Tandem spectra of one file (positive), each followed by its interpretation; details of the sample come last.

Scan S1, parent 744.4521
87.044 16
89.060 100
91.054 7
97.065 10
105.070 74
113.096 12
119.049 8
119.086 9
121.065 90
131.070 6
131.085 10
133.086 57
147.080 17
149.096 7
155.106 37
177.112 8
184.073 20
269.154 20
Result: C38H66NO13+; most likely C38H62O13 as [M+NH4]+. No structure assigned. Retention time: 4.4 min.
Peaks: 87.044: C4H7O2+ | 89.060: C4H9O2+ | 91.054: C7H7+ | 97.065: C6H9O+ | 105.070: C8H9+ | 113.096: C7H13O+ | 119.049: C8H7O+ | 119.086: C9H11+ | 121.065: C8H9O+ | 131.070: C6H11O3+ | 131.085: C10H11+ | 133.086: C6H13O3+ | 147.080: C10H11O+ | 149.096: C10H13O+ | 155.106: C9H15O2+ | 177.112: C8H17O4+ | 184.073: C9H12O4+• | 269.154: C18H21O2+

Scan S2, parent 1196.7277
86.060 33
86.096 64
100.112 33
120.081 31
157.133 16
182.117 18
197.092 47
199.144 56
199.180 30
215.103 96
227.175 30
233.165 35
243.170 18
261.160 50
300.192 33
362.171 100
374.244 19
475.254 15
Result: [M+H]+ of C60H97N11O14; a weak lead is Laxaphycin A, CC=C1NC(=O)C(CCO)NC(=O)CC(CCCCC)NC(=O)CNC(=O)C(CC(C)C)NC(=O)C(C(C)CC)NC(=O)C(C(C)CC)NC(=O)C(CC(C)C)NC(=O)C(Cc2ccccc2)NC(=O)C(CCO)NC(=O)C2CC(O)CN2C1=O or something close to it. Retention time: 4.4 min.
Peaks: 86.060: C4H8NO+ | 86.096: C5H12N+ | 100.112: C6H14N+ | 120.081: C8H10N+ | 157.133: C8H17N2O+ | 182.117: C10H16NO2+ | 197.092: C9H13N2O3+ | 199.144: C10H19N2O2+ | 199.180: C11H23N2O+ | 215.103: C9H15N2O4+ | 227.175: C12H23N2O2+ | 233.165: C14H21N2O+ | 243.170: C12H23N2O3+ | 261.160: C15H21N2O2+ | 374.244: C21H32N3O3+
Chance of each structure for C60H97N11O14 [M+H]+: Laxaphycin A, CC=C1NC(=O)C(CCO)NC(=O)CC(CCCCC)NC(=O)CNC(=O)C(CC(C)C)NC(=O)C(C(C)CC)NC(=O)C(C(C)CC)NC(=O)C(CC(C)C)NC(=O)C(Cc2ccccc2)NC(=O)C(CCO)NC(=O)C2CC(O)CN2C1=O 0.26 | none of these 0.74

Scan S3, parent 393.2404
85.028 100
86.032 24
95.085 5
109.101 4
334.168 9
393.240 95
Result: Tentative composition C19H38O6P+. This spectrum alone may not be enough to confirm it. Retention time: 4.4 min.
Peaks: 85.028: C4H5O2+ | 95.085: C7H11+ | 109.101: C8H13+ | 393.240: C19H38O6P+ (precursor)
Chance of each structure for C19H37O6P [M+H]+: CPA(16:0/0:0), CCCCCCCCCCCCCCCC(=O)OCC1COP(=O)(O)O1 0.24 | none of these 0.76

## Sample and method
Species: Tunicata
MS platform: Q Exactive
Preparation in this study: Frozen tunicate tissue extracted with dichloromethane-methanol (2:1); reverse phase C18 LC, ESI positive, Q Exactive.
Study design: Didemnid tunicates were collected around Algoa Bay, extracted for untargeted LC-MS/MS. The data were used for feature-based molecular networking and GNPS ion identity networking to explore natural products across tunicate species and sites.
Sample metadata: material: tunicate tissue; strain: Didemnum sp 006 RSA SPN Brightorangecrust; method: C18 reverse phase, ESI positive, Q Exactive; extract: dichloromethane-methanol (2:1)
Project: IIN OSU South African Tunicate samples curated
